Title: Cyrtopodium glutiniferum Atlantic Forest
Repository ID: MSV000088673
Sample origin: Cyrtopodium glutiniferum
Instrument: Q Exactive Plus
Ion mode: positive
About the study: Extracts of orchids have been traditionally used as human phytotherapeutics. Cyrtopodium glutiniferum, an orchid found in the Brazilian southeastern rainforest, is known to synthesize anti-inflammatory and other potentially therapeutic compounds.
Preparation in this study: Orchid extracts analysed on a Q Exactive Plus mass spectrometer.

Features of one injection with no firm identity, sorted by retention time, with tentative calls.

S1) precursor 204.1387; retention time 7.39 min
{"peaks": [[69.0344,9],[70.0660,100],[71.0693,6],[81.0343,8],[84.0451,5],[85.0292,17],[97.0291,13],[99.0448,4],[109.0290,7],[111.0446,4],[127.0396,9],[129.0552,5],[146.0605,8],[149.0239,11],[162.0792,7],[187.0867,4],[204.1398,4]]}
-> Ion C13H18NO+, likely [M+H]+ of C13H17NO; structure open.
Peaks:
  69.0344 C4H5O+
  70.0660 C4H8N+
  81.0343 C5H5O+
  84.0451 C4H6NO+
  146.0605 C9H8NO+ (loss of C4H10)
  204.1398 precursor

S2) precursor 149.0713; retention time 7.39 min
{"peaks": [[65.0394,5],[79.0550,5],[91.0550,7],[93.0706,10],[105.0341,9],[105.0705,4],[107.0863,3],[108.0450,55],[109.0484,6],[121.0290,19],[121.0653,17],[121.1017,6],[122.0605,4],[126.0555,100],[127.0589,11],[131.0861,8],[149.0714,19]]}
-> Tentative composition C8H9N2O+.

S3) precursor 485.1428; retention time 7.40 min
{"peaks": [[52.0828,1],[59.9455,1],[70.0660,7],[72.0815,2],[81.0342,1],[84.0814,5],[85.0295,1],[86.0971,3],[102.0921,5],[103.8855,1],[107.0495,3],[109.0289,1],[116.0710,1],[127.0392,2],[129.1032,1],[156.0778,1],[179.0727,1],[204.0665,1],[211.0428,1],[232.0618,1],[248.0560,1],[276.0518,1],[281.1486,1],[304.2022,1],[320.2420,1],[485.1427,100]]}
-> Small ions: 156.0778 C6H10N3O2+, 129.1032 C6H13N2O+, 127.0392 C6H7O3+, 116.0710 C5H10NO2+, 109.0289 C6H5O2+, 107.0495 C7H7O+, 102.0921 C5H12NO+, 86.0971 C5H12N+, 84.0814 C5H10N+, 81.0342 C5H5O+, 72.0815 C4H10N+, 70.0660 C4H8N+. Ranked ion formulas (unconfirmed): C21H21N6O8+ (score 0.15, explains 86%). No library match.

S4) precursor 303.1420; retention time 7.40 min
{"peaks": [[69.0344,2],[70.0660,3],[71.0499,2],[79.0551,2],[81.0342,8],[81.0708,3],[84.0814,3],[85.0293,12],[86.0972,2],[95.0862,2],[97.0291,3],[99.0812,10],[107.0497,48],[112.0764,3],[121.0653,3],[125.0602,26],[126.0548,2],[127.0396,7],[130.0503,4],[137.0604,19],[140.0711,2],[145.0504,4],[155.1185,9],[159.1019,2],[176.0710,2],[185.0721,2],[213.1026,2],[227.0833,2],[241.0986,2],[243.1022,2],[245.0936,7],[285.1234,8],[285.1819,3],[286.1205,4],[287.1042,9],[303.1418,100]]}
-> Small ions: 155.1185 C8H15N2O+, 137.0604 C8H9O2+, 130.0503 C5H8NO3+, 125.0602 C7H9O2+, 121.0653 C8H9O+, 112.0764 C6H10NO+, 107.0497 C7H7O+, 99.0812 C6H11O+, 97.0291 C5H5O2+, 95.0862 C7H11+, 85.0293 C4H5O2+, 84.0814 C5H10N+, 81.0708 C6H9+, 81.0342 C5H5O+, 70.0660 C4H8N+. Ranked ion formulas (unconfirmed): C18H23O2S+ (score 0.36, explains 55%); C10H19N6O5+ (score 0.21, explains 81%); C12H24NaO7+ (score 0.14, explains 63%). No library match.

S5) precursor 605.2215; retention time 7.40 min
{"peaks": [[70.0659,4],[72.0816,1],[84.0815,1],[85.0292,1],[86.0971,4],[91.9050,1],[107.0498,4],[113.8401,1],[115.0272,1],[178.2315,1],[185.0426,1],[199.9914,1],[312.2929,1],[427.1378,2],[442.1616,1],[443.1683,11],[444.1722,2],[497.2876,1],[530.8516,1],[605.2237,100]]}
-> Small ions: 107.0498 C7H7O+, 86.0971 C5H12N+, 85.0292 C4H5O2+, 84.0815 C5H10N+, 72.0816 C4H10N+, 70.0659 C4H8N+. No formula scored well. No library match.

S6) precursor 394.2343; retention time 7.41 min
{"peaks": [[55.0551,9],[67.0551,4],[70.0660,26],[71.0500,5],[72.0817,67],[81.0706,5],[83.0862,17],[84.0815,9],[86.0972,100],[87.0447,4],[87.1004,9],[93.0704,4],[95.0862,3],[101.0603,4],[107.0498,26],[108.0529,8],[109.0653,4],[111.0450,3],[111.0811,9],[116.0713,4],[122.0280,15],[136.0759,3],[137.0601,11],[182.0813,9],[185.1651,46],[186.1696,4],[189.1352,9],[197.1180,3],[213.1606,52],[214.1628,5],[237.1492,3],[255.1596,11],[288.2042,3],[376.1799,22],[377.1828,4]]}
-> Tentatively Val-Leu-Tyr, CC(C)CC(NC(=O)C(N)C(C)C)C(=O)NC(Cc1ccc(O)cc1)C(=O)O or a related isomer (C20H31N3O5, [M+H]+). Class: Polypeptides.
Peaks:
  55.0551 C4H7+
  67.0551 C5H7+
  70.0660 C4H8N+
  71.0500 C4H7O+
  72.0817 C4H10N+
  81.0706 C6H9+
  83.0862 C6H11+
  84.0815 C5H10N+
  86.0972 C5H12N+
  101.0603 C5H9O2+
  107.0498 C7H7O+
  111.0811 C7H11O+
  116.0713 C5H10NO2+
  137.0601 C8H9O2+
  182.0813 C9H12NO3+
  185.1651 C10H21N2O+
  213.1606 C11H21N2O2+
  255.1596 C14H23O4+

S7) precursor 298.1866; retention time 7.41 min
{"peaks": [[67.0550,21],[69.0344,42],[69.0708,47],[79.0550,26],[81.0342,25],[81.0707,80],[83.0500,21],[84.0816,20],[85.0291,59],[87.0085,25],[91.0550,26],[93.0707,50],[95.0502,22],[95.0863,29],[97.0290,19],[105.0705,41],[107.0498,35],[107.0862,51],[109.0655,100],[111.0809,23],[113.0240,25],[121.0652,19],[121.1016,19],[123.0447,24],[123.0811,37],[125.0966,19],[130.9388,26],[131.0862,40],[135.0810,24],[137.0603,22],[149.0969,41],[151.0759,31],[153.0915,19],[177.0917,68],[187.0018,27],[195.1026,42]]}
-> Ranked ion formulas (unconfirmed): C12H28NO7+ (score 0.75, explains 81%). If C12H28NO7+: fragment formulas: 195.1026 C11H15O3+, 153.0915 C9H13O2+, 151.0759 C9H11O2+, 149.0969 C10H13O+, 137.0603 C8H9O2+, 135.0810 C9H11O+, 131.0862 C10H11+, 125.0966 C8H13O+, 123.0811 C8H11O+, 123.0447 C7H7O2+, 121.1016 C9H13+, 121.0652 C8H9O+, 113.0240 C5H5O3+, 111.0809 C7H11O+, 109.0655 C7H9O+, 107.0862 C8H11+, 107.0498 C7H7O+, 105.0705 C8H9+, 97.0290 C5H5O2+, 95.0863 C7H11+, 95.0502 C6H7O+, 93.0707 C7H9+, 91.0550 C7H7+, 87.0085 C3H3O3+, 85.0291 C4H5O2+, 83.0500 C5H7O+, 81.0707 C6H9+, 81.0342 C5H5O+, 79.0550 C6H7+, 69.0708 C5H9+, 69.0344 C4H5O+, 67.0550 C5H7+. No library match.

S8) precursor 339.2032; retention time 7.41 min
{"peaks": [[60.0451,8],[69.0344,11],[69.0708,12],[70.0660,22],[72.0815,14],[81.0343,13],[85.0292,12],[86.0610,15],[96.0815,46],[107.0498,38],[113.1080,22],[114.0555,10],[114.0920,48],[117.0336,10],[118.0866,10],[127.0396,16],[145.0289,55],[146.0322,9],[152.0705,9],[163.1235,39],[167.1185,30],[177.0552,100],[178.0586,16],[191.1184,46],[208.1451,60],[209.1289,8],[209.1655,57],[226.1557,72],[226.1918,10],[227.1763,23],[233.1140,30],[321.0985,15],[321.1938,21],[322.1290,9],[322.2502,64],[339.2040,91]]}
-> Mass differences fit H2O to 321.1938. Small ions: 167.1185 C9H15N2O+, 163.1235 C10H15N2+, 127.0396 C6H7O3+, 118.0866 C5H12NO2+, 117.0336 C8H5O+, 114.0920 C6H12NO+, 114.0555 C5H8NO2+, 113.1080 C6H13N2+, 107.0498 C7H7O+, 96.0815 C6H10N+, 86.0610 C4H8NO+, 85.0292 C4H5O2+, 81.0343 C5H5O+, 72.0815 C4H10N+, 70.0660 C4H8N+, 60.0451 C2H6NO+. No formula scored well. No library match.
